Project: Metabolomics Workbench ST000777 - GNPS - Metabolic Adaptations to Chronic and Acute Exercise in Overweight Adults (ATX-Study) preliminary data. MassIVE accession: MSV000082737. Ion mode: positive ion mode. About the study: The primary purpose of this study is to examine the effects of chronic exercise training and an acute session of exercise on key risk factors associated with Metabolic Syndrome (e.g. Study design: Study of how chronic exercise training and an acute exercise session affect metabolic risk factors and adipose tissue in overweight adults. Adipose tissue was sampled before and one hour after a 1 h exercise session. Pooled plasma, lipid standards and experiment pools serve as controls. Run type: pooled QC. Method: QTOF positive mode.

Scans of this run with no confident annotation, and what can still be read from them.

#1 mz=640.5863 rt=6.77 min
102.1312	1
255.2244	5
269.2392	1
283.2628	23	C18H35O2+
311.2933	17	C20H39O2+
623.3984	2
640.5831	100	C39H78NO5+ (precursor)
Interpretation: Best ion formula, uncertain: C39H78NO5+.

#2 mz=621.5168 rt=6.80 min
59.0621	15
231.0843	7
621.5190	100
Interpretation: Best ion formula, uncertain: C37H69N2O5+. This ion alone may not settle the call.

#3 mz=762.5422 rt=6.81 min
184.0731	100	C5H15NO4P+
185.0760	25
186.0801	10
760.1509	4
Interpretation: Best ion formula, uncertain: C44H77NO7P+. Class: Glycerophospholipids. (p = 0.78)

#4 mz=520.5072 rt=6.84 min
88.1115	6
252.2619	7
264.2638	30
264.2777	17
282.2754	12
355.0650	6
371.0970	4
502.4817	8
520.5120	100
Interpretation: Best ion formula, uncertain: C34H66NO2+.

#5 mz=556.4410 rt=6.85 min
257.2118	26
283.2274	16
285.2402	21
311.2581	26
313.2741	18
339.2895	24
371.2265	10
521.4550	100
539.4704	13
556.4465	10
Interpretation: Best ion formula, uncertain: C28H62NO9+. A better scan would help confirm this. Some main peaks are unassigned, so the spectrum may be mixed.

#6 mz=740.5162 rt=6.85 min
120.9659	4
164.0105	5
184.0698	13
293.2867	12
361.2706	18	C21H38NaO3+
362.2729	53
363.2674	9
363.2835	9
378.2804	21	C26H36NO+
380.2711	14
380.2826	14
557.5031	17	C34H70O3P+
577.5143	23	C35H70NaO4+
599.5125	96
625.4987	12
681.4925	50
697.4523	6
697.4767	100	C37H71NaO8P+ (C2H5N lost)
Interpretation: A weak lead: PE 34:1, C39H76NO8P, [M+Na]+. This ion alone may not settle the call. (p = 0.69)

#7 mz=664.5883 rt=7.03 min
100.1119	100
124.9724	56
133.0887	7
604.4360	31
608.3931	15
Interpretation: Best ion formula, uncertain: C41H78NO5+. A better scan would help confirm this.

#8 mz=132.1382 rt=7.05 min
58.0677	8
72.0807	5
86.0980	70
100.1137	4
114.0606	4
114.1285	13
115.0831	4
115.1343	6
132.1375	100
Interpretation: The ion is C7H18NO+. A better scan would help confirm this.

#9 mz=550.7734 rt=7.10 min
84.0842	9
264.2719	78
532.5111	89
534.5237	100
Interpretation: Likely inorganic or metal-containing ion. (p = 0.65)

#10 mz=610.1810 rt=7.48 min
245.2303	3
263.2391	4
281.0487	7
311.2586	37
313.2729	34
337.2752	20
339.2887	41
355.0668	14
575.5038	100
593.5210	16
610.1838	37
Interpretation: Likely siloxane background ion. A better scan would help confirm this. (p = 0.86)

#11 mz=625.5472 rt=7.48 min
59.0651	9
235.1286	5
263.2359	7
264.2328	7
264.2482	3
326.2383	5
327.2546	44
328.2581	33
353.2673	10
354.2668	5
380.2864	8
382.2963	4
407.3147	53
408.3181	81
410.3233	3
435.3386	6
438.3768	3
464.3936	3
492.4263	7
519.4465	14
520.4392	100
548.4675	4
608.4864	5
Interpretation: Best ion formula, uncertain: C37H73N2O5+. This ion alone may not settle the call.

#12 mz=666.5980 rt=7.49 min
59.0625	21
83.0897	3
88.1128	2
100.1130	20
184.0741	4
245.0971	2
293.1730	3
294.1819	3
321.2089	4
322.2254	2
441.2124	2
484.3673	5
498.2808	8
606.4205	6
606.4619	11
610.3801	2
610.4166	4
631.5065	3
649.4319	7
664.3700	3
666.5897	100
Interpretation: By mass alone: 100.1130 C6H14N+, 88.1128 C5H14N+. No formula scored well. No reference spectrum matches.

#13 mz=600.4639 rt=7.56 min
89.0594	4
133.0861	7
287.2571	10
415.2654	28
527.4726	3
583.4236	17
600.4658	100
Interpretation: By mass alone: 133.0861 C6H13O3+, 89.0594 C4H9O2+. Often a marker: 133.0861 (polyethylene glycol unit); isomers are possible. No formula scored well. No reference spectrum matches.

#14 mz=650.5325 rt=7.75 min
88.1133	3
132.1384	1
161.1325	1	C12H17+
173.1359	2
233.2297	1
243.2077	3
261.2058	1	C14H29O4+
261.2231	5
353.2728	2	C24H35NO+•
355.2858	15	C21H39O4+
405.2926	7
405.3090	3
407.3046	6	C24H41NO4+•
409.3207	2	C24H43NO4+•
465.3896	3
519.4401	3	C33H59O4+
545.4467	5	C34H59NO4+•
545.4763	5	C32H65O6+
562.4031	6
563.4002	8
577.4778	4
615.3898	2
615.5089	2
633.5098	14	C39H69O6+ (NH3 lost)
650.5397	100	C39H72NO6+ (precursor)
Interpretation: Best ion formula, uncertain: C39H72NO6+. Class: Glycerolipids. (p = 0.86)

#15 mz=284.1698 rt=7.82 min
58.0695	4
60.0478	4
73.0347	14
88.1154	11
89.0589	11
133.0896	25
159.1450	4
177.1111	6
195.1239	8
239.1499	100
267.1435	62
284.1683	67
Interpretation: Mass differences fit NH3 to 267.1435, CH3NO to 239.1499. Formula candidates: C11H26NO7+, score 0.72. Assuming C11H26NO7+: main product ions: 267.1435 C11H23O7+, 239.1499 C10H23O6+, 177.1111 C8H17O4+, 89.0589 C4H9O2+. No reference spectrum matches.

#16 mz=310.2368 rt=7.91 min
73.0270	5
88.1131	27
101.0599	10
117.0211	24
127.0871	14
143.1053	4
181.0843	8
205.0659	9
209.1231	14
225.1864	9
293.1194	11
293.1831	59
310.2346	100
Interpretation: By mass alone: 101.0599 C5H9O2+. No formula scored well. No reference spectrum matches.
